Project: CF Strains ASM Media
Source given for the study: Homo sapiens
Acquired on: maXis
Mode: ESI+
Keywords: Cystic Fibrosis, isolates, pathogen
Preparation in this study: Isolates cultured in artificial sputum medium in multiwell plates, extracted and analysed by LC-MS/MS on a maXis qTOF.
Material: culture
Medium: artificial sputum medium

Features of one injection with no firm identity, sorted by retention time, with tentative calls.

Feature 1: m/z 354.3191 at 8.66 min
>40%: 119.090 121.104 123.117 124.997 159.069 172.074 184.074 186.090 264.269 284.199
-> Fragments with one fitting formula: 123.117 C9H15+. Formula: undetermined. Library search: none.

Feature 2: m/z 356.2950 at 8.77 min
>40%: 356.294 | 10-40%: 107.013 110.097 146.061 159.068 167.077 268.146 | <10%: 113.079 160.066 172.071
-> Fragments with one fitting formula: 110.097 C7H12N+. Formula: undetermined. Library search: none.

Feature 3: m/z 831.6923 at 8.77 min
>40%: 184.073 [C5H15NO4P+] | 10-40%: 185.074 | <10%: 126.004 151.172 182.818 239.087 252.306 256.192 [C14H26NO3+] 689.647 690.637
-> A weak lead: SM 42:1;O3, C47H95N2O7P, [M+H]+.

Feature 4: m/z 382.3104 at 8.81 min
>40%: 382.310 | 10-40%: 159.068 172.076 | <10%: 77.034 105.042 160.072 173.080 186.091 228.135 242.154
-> Best ion formula, uncertain: C26H40NO+.

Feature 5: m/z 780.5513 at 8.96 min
>40%: 146.982 184.074 [C5H15NO4P+] 597.489 721.477 [C41H70O8P+] 780.553 [precursor] | 10-40%: 577.512 598.488 599.494 722.483 723.495 [C41H72O8P+]
-> Likely the lipid PC 36:5 (C44H78NO8P, [M+H]+).

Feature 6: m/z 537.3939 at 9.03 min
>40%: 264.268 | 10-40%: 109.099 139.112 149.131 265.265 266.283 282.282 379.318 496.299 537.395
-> Formula: undetermined. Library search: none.

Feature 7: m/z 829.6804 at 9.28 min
>40%: 184.073 [C5H15NO4P+] | 10-40%: 264.267 [C18H34N+] | <10%: 83.085 [C6H11+] 185.074 265.253 [C18H33O+] 305.158 310.322 428.194 647.561 690.649 [C41H89NO4P+]
-> Best ion formula, uncertain: C47H94N2O7P+.

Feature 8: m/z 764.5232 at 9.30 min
>40%: 184.074 [C5H15NO4P+] | 10-40%: 185.078 627.532 760.586 | <10%: 101.072 164.020 186.077 603.518 624.512 [C37H71NO4P+] 762.587
-> Best ion formula, uncertain: C43H75NO8P+.

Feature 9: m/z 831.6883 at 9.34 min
>40%: 184.073 [C5H15NO4P+] | 10-40%: 109.110 166.101 185.083 283.016 648.632 [C42H82NO3+] 687.631 829.681 831.693 [precursor] | <10%: 122.899
-> Best ion formula, uncertain: C47H96N2O7P+.

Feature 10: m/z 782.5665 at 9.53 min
>40%: 184.073 | 10-40%: 146.981 [C2H5NaO4P+] 782.571 [precursor] | <10%: 185.074 277.014 433.046 527.322 598.563 723.489 780.549
-> Best ion formula, uncertain: C42H82NNaO8P+. Likely class: Glycerophospholipids.

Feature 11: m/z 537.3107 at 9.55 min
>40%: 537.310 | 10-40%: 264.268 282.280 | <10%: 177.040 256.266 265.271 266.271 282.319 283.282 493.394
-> Best ion formula, uncertain: C33H42N2NaO3+. This ion alone may not settle the call.

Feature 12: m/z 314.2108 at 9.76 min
>40%: 175.063 188.071 [C11H10NO2+] 314.211 [precursor] | 10-40%: 146.060 [C9H8NO+] 147.068 174.056 [C10H8NO2+] 176.067 186.052 189.070 290.713
-> Likely formula C20H27NO2 ([M+H]+, ion C20H28NO2+).

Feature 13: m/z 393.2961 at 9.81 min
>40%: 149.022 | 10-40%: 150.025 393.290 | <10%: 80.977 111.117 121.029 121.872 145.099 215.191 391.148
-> Best ion formula, uncertain: C22H42NaO4+. A better scan would help confirm this.

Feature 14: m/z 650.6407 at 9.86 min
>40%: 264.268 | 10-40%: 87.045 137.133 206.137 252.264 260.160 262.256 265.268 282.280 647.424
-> A weak lead: Cer 42:1;O2, C42H83NO3, [M+H]+. Much of the strong signal is not assigned to this ion.

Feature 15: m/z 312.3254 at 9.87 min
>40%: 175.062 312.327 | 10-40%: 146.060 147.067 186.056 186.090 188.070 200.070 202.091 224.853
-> Best ion formula, uncertain: C20H42NO+. A better scan would help confirm this. Much of the strong signal is not assigned to this ion.

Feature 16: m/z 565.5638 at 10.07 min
>40%: 282.279 [C18H36NO+] 310.310 [C20H40NO+] | 10-40%: 264.269 [C18H34N+] 265.268 283.283 299.305 [C18H39N2O+] 309.315 [C21H41O+] 311.310 327.338 [C20H43N2O+] 425.402
-> [M+H]+ of C36H72N2O2; a weak lead is N-[2-(hexadecanoylamino)ethyl]octadecanamide, CCCCCCCCCCCCCCCCCC(=O)NCCNC(=O)CCCCCCCCCCCCCCC or something close to it. A better scan would help confirm this.
Structure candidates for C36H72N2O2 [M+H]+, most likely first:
- N-[2-(hexadecanoylamino)ethyl]octadecanamide, CCCCCCCCCCCCCCCCCC(=O)NCCNC(=O)CCCCCCCCCCCCCCC 69%
- none of these 31%

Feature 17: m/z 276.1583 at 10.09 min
>40%: 175.063 | 10-40%: 117.055 [C5H9O3+] 132.045 [C8H6NO+] 146.060 [C9H8NO+] 147.067 171.102 [C9H15O3+] 176.064 188.071 [C11H10NO2+] 189.074 274.181
-> Best ion formula, uncertain: C16H22NO3+.

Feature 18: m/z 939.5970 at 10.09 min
>40%: 937.580 939.589 [precursor] | 10-40%: 217.149 219.169 260.160 527.298 528.308 529.294 607.258 [C34H39O10+] 723.493
-> Best ion formula, uncertain: C56H84NaO10+. This ion alone may not settle the call.

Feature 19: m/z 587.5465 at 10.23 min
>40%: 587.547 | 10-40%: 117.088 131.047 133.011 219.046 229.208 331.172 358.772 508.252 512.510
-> Best ion formula, uncertain: C36H72N2NaO2+. This ion alone may not settle the call. Much of the strong signal is not assigned to this ion.

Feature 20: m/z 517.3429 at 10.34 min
>40%: 251.047 [C12H12O4P+] 307.108 [C16H20O4P+] 363.172 [C20H28O4P+] | 10-40%: 308.111 364.175 419.232 [C24H36O4P+] 515.355 515.399 | <10%: 309.112 514.396
-> Likely formula C31H49O4P ([M+H]+, ion C31H50O4P+).
Structure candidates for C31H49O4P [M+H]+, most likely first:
- CC(C)OP(=O)(Oc1ccc(C(C)(C)C)cc1C(C)(C)C)Oc1ccc(C(C)(C)C)cc1C(C)(C)C (in silico) 14%
- CCCOP(=O)(Oc1ccc(C(C)(C)C)cc1C(C)(C)C)Oc1ccc(C(C)(C)C)cc1C(C)(C)C (in silico) 6%
- none of these 80%

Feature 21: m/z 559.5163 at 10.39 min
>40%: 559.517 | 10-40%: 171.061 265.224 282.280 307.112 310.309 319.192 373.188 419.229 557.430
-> Best ion formula, uncertain: C34H68N2NaO2+. This ion alone may not settle the call.

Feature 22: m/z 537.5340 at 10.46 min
>40%: 282.279 [C18H36NO+] | 10-40%: 264.267 [C18H34N+] 281.294 [C18H37N2+] 283.282 299.304 [C18H39N2O+] | <10%: 254.246 265.270 284.284 300.309
-> Best ion formula, uncertain: C34H69N2O2+.
Structure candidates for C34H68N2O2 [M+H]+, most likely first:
- N-[2-(hexadecanoylamino)ethyl]hexadecanamide, CCCCCCCCCCCCCCCC(=O)NCCNC(=O)CCCCCCCCCCCCCCC 33%
- N-(2-aminoethyl)-N-hexadecanoylhexadecanamide, CCCCCCCCCCCCCCCC(=O)N(CCN)C(=O)CCCCCCCCCCCCCCC 4%
- none of these 63%

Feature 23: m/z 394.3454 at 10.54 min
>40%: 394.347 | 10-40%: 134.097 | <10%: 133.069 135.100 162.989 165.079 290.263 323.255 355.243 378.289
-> [M+H]+ of C28H43N, probably DODPA, CC(C)(C)CC(C)(C)c1ccc(Nc2ccc(C(C)(C)CC(C)(C)C)cc2)cc1.

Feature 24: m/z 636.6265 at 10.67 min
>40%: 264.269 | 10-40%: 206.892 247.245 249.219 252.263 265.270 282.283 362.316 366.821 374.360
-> Likely the lipid Cer 41:1;O2 (C41H81NO3, [M+H]+). Much of the strong signal is not assigned to this ion.

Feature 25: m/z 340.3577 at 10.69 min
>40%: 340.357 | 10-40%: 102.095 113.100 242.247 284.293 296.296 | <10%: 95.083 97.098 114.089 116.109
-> Best ion formula, uncertain: C22H46NO+. A better scan would help confirm this.

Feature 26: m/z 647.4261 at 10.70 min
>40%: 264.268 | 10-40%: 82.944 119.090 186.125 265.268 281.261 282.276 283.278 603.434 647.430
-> Losses from the precursor: CO2 to 603.434. Formula: undetermined. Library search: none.

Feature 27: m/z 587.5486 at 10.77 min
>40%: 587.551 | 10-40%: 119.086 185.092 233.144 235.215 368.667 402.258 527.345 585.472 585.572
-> Best ion formula, uncertain: C36H72N2NaO2+. This ion alone may not settle the call. Much of the strong signal is not assigned to this ion.

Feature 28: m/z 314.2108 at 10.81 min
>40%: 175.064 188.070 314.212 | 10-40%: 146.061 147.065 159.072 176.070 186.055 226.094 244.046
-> Likely formula C20H27NO2 ([M+H]+, ion C20H28NO2+).

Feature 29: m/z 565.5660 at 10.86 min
>40%: 264.270 [C18H34N+] 282.278 [C18H36NO+] 310.310 [C20H40NO+] | 10-40%: 281.294 [C18H37N2+] 283.282 299.305 [C18H39N2O+] 309.323 311.309 312.323 327.335 [C20H43N2O+]
-> Best ion formula, uncertain: C36H73N2O2+.
Structure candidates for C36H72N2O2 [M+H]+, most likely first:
- N-[2-(hexadecanoylamino)ethyl]octadecanamide, CCCCCCCCCCCCCCCCCC(=O)NCCNC(=O)CCCCCCCCCCCCCCC 29%
- N-[4-(hexadecanoylamino)butyl]hexadecanamide, CCCCCCCCCCCCCCCC(=O)NCCCCNC(=O)CCCCCCCCCCCCCCC 5%
- none of these 66%

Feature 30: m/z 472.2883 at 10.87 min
>40%: 190.032 [C10H8NOS+] | 10-40%: 189.821 191.039 210.057 222.093 [C15H12NO+] 244.176 427.253 456.470 470.395 | <10%: 196.142
-> Best ion formula, uncertain: C28H42NO3S+.
